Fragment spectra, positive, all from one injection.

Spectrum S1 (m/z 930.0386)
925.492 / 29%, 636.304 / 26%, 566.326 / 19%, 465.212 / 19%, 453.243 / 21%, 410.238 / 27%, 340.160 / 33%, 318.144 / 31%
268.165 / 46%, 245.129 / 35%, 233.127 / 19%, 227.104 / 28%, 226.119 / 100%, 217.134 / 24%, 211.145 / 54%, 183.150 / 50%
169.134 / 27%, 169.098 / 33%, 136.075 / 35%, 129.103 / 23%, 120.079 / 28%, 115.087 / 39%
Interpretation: Small ions: 115.087 C5H11N2O+. RT = 4.7 min

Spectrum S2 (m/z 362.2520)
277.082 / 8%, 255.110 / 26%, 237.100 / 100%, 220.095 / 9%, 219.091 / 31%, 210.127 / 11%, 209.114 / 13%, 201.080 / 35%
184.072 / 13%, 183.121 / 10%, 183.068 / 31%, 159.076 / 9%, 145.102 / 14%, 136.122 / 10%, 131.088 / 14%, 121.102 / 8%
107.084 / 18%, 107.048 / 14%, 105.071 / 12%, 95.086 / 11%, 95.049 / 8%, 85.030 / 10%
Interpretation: Small ions: 121.102 C9H13+, 95.086 C7H11+, 85.030 C4H5O2+. RT = 5.1 min

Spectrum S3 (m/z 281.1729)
248.939 / 7%, 234.137 / 6%, 219.111 / 6%, 207.945 / 6%, 195.051 / 6%, 192.088 / 6%, 178.085 / 6%, 163.909 / 6%
163.138 / 7%, 162.138 / 20%, 161.133 / 100% <C12H17+>, 161.015 / 7%, 150.025 / 7%, 149.023 / 10% <C8H5O3+>, 142.076 / 6%, 119.085 / 21% <C9H11+>
118.076 / 6%, 105.068 / 13%, 103.059 / 6%, 91.968 / 7%, 91.055 / 11% <C7H7+>, 63.893 / 6%
Interpretation: C16H25O4+; most likely C16H24O4 as [M+H]+. No structure assigned. This scan alone may not settle the call. RT = 5.3 min

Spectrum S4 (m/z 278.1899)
278.192 / 3% <C20H24N+ (precursor)>, 233.132 / 6% <C18H17+ (C2H7N lost)>, 219.061 / 3%, 218.112 / 4%, 201.048 / 4%, 191.107 / 4%, 191.086 / 6% <C15H11+ (C5H13N lost)>, 179.084 / 4%
178.077 / 4%, 171.117 / 3%, 161.132 / 100% <C12H17+>, 141.073 / 5%, 131.088 / 3%, 121.033 / 3%, 119.085 / 25% <C9H11+>, 118.076 / 7%
117.068 / 6%, 107.072 / 3%, 105.070 / 13% <C8H9+>, 104.060 / 3%, 95.088 / 3%, 91.053 / 14% <C7H7+>
Interpretation: Ion formula probably C20H24N+. RT = 5.4 min

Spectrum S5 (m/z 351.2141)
349.195 / 8%, 275.196 / 8%, 265.117 / 7%, 264.129 / 11%, 263.184 / 6% <C13H27O5+ (C5H5Na lost)>, 263.126 / 100% <C13H20NaO4+ (C5H12O lost)>, 247.119 / 6%, 223.112 / 7%
222.117 / 10%, 221.113 / 59% <C11H18NaO3+>, 219.133 / 7%, 211.073 / 8%, 196.105 / 10%, 195.100 / 75% <C9H16NaO3+>, 192.115 / 8%, 191.103 / 29% <C10H16NaO2+>
166.084 / 6%, 164.145 / 7%, 141.092 / 6% <C8H13O2+>, 133.067 / 7%, 131.090 / 8%, 119.012 / 7%
Interpretation: Ion formula probably C18H32NaO5+. Another ion of the same compound would help confirm this. RT = 6.1 min

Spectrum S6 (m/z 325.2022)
266.150 / 12%, 254.099 / 10%, 244.092 / 14%, 237.112 / 20% <C13H17O4+ (C5H12O lost)>, 224.132 / 11%, 210.121 / 33%, 209.118 / 100% <C12H17O3+>, 201.796 / 10%
191.109 / 43% <C12H15O2+>, 169.931 / 10%, 163.116 / 10%, 153.056 / 32% <C8H9O3+>, 135.043 / 10% <C8H7O2+>, 125.058 / 16%, 121.103 / 13% <C9H13+>, 115.042 / 12%
111.045 / 32% <C6H7O2+>, 109.102 / 11% <C8H13+>, 105.070 / 11% <C8H9+>, 97.064 / 11% <C6H9O+>, 95.088 / 11%, 93.073 / 12%
Interpretation: Ion formula probably C18H29O5+. RT = 6.2 min

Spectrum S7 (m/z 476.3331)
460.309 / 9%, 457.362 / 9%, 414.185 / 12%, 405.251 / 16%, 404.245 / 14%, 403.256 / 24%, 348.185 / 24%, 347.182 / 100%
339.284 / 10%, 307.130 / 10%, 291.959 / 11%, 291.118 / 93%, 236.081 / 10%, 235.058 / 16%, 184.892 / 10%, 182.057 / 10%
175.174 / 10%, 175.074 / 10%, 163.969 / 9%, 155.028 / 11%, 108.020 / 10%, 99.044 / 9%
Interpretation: Ion formula probably C30H42N3O2+. This scan alone may not settle the call. Some main peaks are unassigned, so the spectrum may be mixed. RT = 9.3 min

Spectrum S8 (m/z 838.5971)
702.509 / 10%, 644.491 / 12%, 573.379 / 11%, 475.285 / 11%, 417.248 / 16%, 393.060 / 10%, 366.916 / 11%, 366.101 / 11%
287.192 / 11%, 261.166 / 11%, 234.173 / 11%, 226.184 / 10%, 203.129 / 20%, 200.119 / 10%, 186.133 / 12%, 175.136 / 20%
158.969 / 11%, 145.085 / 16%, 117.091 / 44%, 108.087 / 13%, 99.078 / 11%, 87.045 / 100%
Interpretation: Small ions: 87.045 C4H7O2+. RT = 10.0 min

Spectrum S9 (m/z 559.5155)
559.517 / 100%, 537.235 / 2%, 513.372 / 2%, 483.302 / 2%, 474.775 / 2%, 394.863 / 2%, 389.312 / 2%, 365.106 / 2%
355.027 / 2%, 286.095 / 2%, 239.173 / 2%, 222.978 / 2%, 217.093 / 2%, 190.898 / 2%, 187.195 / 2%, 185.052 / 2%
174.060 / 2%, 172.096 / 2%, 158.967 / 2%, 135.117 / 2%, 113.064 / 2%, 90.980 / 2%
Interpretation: Composition C34H68N2NaO2+; not identified further. Another ion of the same compound would help confirm this. RT = 11.2 min

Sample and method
Organism or sample type: Homo sapiens
Acquired on: maXis
Material: breast milk
Method: RPLC positive mode, maXis impact HD
Title: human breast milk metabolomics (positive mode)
